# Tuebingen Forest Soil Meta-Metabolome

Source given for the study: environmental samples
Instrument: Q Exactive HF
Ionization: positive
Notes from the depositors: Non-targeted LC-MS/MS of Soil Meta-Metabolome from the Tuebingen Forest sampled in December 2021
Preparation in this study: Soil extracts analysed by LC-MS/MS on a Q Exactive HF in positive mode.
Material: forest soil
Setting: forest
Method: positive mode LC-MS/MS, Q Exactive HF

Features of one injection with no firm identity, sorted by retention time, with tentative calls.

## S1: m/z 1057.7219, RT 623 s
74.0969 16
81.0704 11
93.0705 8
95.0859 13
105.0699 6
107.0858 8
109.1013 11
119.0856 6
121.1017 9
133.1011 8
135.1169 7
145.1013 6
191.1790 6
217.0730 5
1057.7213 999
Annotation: Ion formula probably C52H106NaO19+. Class: Organooxygen compounds. Another ion of the same compound would help confirm this. (p = 0.86).
Assigned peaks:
- 81.0704: C6H9+
- 93.0705: C7H9+
- 95.0859: C7H11+
- 105.0699: C8H9+
- 107.0858: C8H11+
- 109.1013: C8H13+
- 119.0856: C9H11+
- 191.1790: C14H23+
- 1057.7213: C52H106NaO19+ (precursor)

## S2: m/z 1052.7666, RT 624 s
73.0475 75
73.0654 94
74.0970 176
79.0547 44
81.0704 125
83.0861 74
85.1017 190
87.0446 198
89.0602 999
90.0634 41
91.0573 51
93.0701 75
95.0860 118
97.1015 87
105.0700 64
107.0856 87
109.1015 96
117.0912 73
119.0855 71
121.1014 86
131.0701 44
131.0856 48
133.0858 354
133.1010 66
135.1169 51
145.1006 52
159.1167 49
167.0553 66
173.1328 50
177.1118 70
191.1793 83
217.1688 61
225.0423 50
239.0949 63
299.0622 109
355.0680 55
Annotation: Small ions: 119.0855 C9H11+, 117.0912 C6H13O2+, 109.1015 C8H13+, 107.0856 C8H11+, 105.0700 C8H9+, 97.1015 C7H13+, 95.0860 C7H11+, 93.0701 C7H9+, 89.0602 C4H9O2+, 87.0446 C4H7O2+, 85.1017 C6H13+, 83.0861 C6H11+. Commonly read as 89.0602 (polyethylene glycol unit), though other structures fit. No confident formula. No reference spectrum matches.

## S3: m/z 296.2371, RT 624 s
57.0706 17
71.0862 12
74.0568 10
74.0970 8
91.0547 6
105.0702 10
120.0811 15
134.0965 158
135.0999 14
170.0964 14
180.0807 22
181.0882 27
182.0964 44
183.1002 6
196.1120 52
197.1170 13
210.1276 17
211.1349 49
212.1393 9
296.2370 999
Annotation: Likely formula C21H29N ([M+H]+, ion C21H30N+). (p = 0.87).
Assigned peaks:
- 57.0706: C4H9+
- 71.0862: C5H11+
- 74.0970: C4H12N+
- 105.0702: C8H9+ (C13H21N lost)
- 120.0811: C8H10N+ (C13H20 lost)
- 134.0965: C9H12N+ (C12H18 lost)
- 170.0964: C12H12N+ (C9H18 lost)
- 182.0964: C13H12N+ (C8H18 lost)
- 196.1120: C14H14N+ (C7H16 lost)
- 210.1276: C15H16N+ (C6H14 lost)
- 211.1349: C15H17N+•
- 296.2370: C21H30N+ (precursor)
